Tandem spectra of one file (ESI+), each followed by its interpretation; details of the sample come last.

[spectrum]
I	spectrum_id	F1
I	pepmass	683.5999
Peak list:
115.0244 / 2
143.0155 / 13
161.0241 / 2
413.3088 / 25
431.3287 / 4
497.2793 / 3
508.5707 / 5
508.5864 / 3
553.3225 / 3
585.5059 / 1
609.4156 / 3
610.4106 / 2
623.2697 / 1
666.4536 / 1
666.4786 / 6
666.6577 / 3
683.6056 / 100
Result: [M+H]+ of C42H82O4S; a weak lead is octadecyl 3-(3-octadecoxy-3-oxopropyl)sulfanylpropanoate, CCCCCCCCCCCCCCCCCCOC(=O)CCSCCC(=O)OCCCCCCCCCCCCCCCCCC or something close to it. Retention time: 10.0 min.
Annotated peaks: 143.0155 C6H7O2S+ | 413.3088 C24H45O3S+ | 585.5059 C39H69OS+ loss of C3H14O3 | 683.6056 precursor
Chance of each structure for C42H82O4S [M+H]+: octadecyl 3-(3-octadecoxy-3-oxopropyl)sulfanylpropanoate, CCCCCCCCCCCCCCCCCCOC(=O)CCSCCC(=O)OCCCCCCCCCCCCCCCCCC 57% | something else 43%

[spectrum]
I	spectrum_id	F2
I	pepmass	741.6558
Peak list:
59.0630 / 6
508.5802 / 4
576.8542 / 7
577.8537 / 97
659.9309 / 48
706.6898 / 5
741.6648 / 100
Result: Best ion formula, uncertain: C44H89N2O4S+. This ion alone may not settle the call. Retention time: 10.0 min.

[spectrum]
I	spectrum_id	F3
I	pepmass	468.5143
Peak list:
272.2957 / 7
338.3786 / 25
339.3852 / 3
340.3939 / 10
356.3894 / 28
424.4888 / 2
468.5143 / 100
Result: Likely formula C31H66NO ([M]+, ion C31H66NO+). Retention time: 10.0 min.
Annotated peaks: 272.2957 C17H38NO+ | 338.3786 C23H48N+ | 340.3939 C23H50N+ | 356.3894 C23H50NO+ | 424.4888 C29H62N+ loss of C2H4O | 468.5143 precursor

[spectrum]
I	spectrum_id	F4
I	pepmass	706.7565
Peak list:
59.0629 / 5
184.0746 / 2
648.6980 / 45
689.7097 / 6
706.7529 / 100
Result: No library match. Formula candidates: C46H96N3O+ 0.14. Retention time: 10.3 min.

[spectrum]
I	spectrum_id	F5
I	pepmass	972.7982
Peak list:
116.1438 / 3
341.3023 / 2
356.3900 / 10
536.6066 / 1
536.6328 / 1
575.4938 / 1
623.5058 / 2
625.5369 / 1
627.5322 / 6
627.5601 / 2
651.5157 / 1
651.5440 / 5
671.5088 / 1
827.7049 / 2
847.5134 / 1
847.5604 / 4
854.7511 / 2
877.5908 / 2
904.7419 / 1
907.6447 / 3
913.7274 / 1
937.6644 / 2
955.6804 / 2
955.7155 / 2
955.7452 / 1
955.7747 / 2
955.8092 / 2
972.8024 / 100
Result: Best ion formula, uncertain: C63H106NO6+. Class: Glycerolipids. Retention time: 10.3 min.
Annotated peaks: 356.3900 C23H50NO+ | 623.5058 C41H67O4+ | 627.5322 C41H71O4+ | 651.5440 C39H73NO6+• | 671.5088 C41H69NO6+• | 827.7049 C60H91O+ | 854.7511 C62H96N+ | 904.7419 C58H98NO6+ loss of C5H8 | 913.7274 C60H97O6+ loss of C3H9N | 955.7747 C63H103O6+ loss of NH3 | 972.8024 precursor

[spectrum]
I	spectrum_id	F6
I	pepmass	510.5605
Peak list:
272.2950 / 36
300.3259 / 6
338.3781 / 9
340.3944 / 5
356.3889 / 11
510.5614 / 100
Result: Likely formula C34H72NO ([M]+, ion C34H72NO+). Retention time: 10.4 min.
Annotated peaks: 272.2950 C17H38NO+ | 300.3259 C19H42NO+ | 338.3781 C23H48N+ | 340.3944 C23H50N+ | 356.3889 C23H50NO+ | 510.5614 precursor
Chance of each structure for C34H72NO [M]+: CCCCCCCCCCCCCCCCC[N+](CCO)(CCCC)CCCCCCCCCCC (in silico) 14% | something else 86%

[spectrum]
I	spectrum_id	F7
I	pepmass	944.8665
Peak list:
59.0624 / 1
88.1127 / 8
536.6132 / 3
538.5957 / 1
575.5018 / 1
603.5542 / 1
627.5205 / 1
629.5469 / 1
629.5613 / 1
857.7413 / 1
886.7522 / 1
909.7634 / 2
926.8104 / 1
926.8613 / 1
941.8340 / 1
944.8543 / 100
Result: Best ion formula, uncertain: C60H114NO6+. Retention time: 10.5 min.
Annotated peaks: 536.6132 C37H78N+ | 538.5957 C36H76NO+ | 575.5018 C37H67O4+ | 603.5542 C36H75O6+ | 629.5469 C41H73O4+ | 944.8543 precursor

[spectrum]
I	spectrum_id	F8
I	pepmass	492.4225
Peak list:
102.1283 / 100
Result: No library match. Formula candidates: C34H54NO+ 0.17; C31H58NOS+ 0.10; C27H58NO6+ 0.09. By mass alone: 102.1283 C6H16N+. Retention time: 10.5 min.

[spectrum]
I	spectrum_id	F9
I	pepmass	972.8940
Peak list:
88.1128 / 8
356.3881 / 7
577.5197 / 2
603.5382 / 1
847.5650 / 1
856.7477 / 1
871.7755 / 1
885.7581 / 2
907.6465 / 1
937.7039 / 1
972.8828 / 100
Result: Best ion formula, uncertain: C62H118NO6+. A better scan would help confirm this. Retention time: 10.7 min.
Annotated peaks: 356.3881 C23H50NO+ | 577.5197 C37H69O4+ | 603.5382 C39H71O4+ | 871.7755 C56H103O6+

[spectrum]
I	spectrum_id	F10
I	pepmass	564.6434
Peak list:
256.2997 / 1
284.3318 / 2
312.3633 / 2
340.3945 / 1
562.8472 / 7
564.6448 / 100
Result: Best ion formula, uncertain: C39H82N+. Retention time: 10.7 min.

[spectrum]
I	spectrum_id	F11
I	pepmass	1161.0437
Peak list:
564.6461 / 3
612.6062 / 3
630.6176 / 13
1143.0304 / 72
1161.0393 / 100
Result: Likely formula C72H137NO9 ([M+H]+, ion C72H138NO9+). Retention time: 10.8 min.
Annotated peaks: 1143.0304 C72H136NO8+ loss of H2O | 1161.0393 precursor

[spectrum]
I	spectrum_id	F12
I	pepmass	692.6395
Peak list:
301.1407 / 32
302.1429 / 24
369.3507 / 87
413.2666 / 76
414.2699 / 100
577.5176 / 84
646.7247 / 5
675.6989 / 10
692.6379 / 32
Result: Best ion formula, uncertain: C47H82NO2+. A better scan would help confirm this. Retention time: 10.8 min.

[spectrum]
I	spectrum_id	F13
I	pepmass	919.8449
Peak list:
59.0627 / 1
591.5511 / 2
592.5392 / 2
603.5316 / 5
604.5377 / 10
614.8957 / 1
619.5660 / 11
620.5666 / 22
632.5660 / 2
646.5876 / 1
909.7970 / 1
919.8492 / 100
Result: Best ion formula, uncertain: C58H112NO6+. The selected precursor is its M+1 isotope peak. Retention time: 10.8 min.

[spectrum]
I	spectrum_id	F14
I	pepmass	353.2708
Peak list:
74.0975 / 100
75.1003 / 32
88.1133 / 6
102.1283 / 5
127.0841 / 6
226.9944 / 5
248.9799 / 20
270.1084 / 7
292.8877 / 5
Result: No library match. No formula scored well. By mass alone: 102.1283 C6H16N+, 88.1133 C5H14N+, 74.0975 C4H12N+. Retention time: 11.2 min.

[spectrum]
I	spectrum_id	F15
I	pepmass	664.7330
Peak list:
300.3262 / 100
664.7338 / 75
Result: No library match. Formula candidates: C45H94NO+ 0.45. Retention time: 11.8 min.

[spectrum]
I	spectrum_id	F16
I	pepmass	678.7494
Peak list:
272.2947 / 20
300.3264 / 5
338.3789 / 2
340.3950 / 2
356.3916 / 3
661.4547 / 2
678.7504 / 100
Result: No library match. Formula candidates: C46H96NO+ 0.66. Assuming C46H96NO+: fragment formulas: 340.3950 C23H50N+, 338.3789 C23H48N+, 300.3264 C19H42NO+, 272.2947 C17H38NO+. Retention time: 11.8 min.

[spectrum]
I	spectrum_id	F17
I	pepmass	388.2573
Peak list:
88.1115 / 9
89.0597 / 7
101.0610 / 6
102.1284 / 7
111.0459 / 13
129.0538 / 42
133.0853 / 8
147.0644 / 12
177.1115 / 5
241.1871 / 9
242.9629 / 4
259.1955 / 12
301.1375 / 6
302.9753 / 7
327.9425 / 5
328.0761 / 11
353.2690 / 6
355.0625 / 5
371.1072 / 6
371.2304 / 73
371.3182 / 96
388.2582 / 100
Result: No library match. No formula scored well. Losses from the precursor: NH3 to 371.2304. By mass alone: 102.1284 C6H16N+, 89.0597 C4H9O2+, 88.1115 C5H14N+. Retention time: 12.2 min.

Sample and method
Organism: Mus musculus
Time: 24 weeks of age
Material: dorsal root ganglia
Strain: C57BL/6
Treatment: control diet
Data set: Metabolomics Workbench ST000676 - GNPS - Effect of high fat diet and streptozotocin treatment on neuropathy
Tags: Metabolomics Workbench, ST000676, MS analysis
